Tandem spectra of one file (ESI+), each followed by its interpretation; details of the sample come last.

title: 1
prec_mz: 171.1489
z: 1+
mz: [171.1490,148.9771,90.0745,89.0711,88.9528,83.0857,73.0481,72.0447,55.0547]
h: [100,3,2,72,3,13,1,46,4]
label: ["C9H19N2O+ (precursor)",null,null,"C3H9N2O+ (C6H10 lost)",null,"C6H11+ (C3H8N2O lost)",null,"C3H6NO+ (C6H13N lost)","C4H7+"]
Assignment: C9H19N2O+; most likely C9H18N2O as [M+H]+. No structure assigned. Estimated probability 0.90. It comes off at 908 s.
Possible structures for C9H18N2O [M+H]+ (probability): 0.14 3-Cyclohexyl-1,1-dimethylurea, CN(C)C(=O)NC1CCCCC1; 0.86 not listed

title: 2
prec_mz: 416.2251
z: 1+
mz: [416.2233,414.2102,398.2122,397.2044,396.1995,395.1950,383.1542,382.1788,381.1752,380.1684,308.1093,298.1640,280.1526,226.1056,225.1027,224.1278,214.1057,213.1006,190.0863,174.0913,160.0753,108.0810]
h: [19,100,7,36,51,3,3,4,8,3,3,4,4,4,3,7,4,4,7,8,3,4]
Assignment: Best ion formula, uncertain: C23H31N2O5+. What was isolated is the M+1 isotope of that ion. It comes off at 910 s.

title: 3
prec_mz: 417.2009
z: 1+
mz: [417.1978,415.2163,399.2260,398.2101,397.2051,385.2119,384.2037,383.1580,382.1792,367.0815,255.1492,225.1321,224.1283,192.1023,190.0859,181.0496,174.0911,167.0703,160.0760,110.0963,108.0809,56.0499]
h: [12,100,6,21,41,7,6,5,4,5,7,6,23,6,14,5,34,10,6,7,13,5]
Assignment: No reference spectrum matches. No confident formula. Fragments with one fitting formula: 110.0963 C7H12N+, 108.0809 C7H10N+, 56.0499 C3H6N+. It comes off at 910 s.

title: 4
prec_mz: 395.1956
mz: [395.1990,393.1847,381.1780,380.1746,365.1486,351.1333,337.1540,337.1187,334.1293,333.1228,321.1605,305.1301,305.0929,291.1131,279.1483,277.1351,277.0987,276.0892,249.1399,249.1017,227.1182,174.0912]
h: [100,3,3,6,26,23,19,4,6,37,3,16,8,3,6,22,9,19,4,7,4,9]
label: ["C23H27N2O4+ (precursor)",null,null,"C22H24N2O4+•","C21H21N2O4+ (C2H6 lost)","C20H19N2O4+ (C3H8 lost)","C20H21N2O3+ (C3H6O lost)","C19H17N2O4+ (C4H10 lost)","C20H18N2O3+•","C20H17N2O3+ (C3H10O lost)","C20H21N2O2+ (C3H6O2 lost)","C19H17N2O2+ (C4H10O2 lost)",null,"C18H15N2O2+","C18H19N2O+","C18H17N2O+","C17H13N2O2+","C17H12N2O2+•","C17H17N2+","C16H13N2O+","C14H15N2O+","C11H12NO+"]
Assignment: C23H27N2O4+; most likely C23H26N2O4 as [M+H]+. No structure assigned. Estimated probability 0.84. It comes off at 914 s.

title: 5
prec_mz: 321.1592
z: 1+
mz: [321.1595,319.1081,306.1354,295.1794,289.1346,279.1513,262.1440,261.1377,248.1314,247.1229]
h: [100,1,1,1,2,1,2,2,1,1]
label: ["C20H21N2O2+ (precursor)",null,"C19H18N2O2+•",null,"C19H17N2O+ (CH4O lost)",null,null,"C18H17N2+ (C2H4O2 lost)","C17H16N2+•","C17H15N2+ (C3H6O2 lost)"]
Assignment: C20H21N2O2+; most likely C20H20N2O2 as [M+H]+. No structure assigned. Estimated probability 0.82. It comes off at 914 s.

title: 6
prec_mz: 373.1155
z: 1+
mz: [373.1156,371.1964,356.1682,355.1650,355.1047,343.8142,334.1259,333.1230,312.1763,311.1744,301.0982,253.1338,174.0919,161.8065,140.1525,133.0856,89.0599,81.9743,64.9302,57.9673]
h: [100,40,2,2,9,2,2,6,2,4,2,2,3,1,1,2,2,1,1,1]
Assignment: The ion is C20H18N2NaO4+. Another ion of the same compound would help confirm this. It comes off at 914 s.

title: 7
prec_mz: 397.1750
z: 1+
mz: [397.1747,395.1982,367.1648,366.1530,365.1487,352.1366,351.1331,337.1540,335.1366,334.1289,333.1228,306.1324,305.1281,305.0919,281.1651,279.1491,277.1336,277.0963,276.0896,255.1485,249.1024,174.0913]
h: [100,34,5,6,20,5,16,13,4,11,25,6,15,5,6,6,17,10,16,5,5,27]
label: ["C22H25N2O5+ (precursor)",null,"C21H23N2O4+ (CH2O lost)",null,"C21H21N2O4+ (CH4O lost)",null,"C20H19N2O4+ (C2H6O lost)","C20H21N2O3+ (C2H4O2 lost)",null,null,"C20H17N2O3+ (C2H8O2 lost)",null,"C19H17N2O2+ (C3H8O3 lost)",null,"C18H21N2O+","C18H19N2O+","C18H17N2O+","C17H13N2O2+","C17H12N2O2+•","C16H19N2O+","C16H13N2O+","C11H12NO+"]
Assignment: C22H25N2O5+; most likely C22H24N2O5 as [M+H]+. No structure assigned. Estimated probability 0.83. It comes off at 916 s.

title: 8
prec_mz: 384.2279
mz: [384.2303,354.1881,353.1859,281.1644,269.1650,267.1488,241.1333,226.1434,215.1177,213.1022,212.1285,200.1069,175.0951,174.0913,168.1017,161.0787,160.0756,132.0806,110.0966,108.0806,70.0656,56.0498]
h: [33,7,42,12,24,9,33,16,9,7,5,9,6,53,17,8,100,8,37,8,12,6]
label: ["C22H30N3O3+ (precursor)",null,"C21H25N2O3+ (CH5N lost)","C18H21N2O+","C17H21N2O+","C17H19N2O+","C15H17N2O+","C12H20NO3+","C13H15N2O+","C13H13N2O+","C11H18NO3+","C13H14NO+",null,"C11H12NO+","C9H14NO2+",null,"C10H10NO+","C9H10N+","C7H12N+","C7H10N+","C4H8N+","C3H6N+"]
Assignment: C22H30N3O3+; most likely C22H29N3O3 as [M+H]+. No structure assigned. Estimated probability 0.88. It comes off at 917 s.

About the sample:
Organism or sample type: Mitragyna speciosa
Acquired on: Q Exactive Plus
Material: leaf
Strain: red vein
Method: positive mode, Q Exactive Plus
Study: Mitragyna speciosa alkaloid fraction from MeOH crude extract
Tags: Natural Product
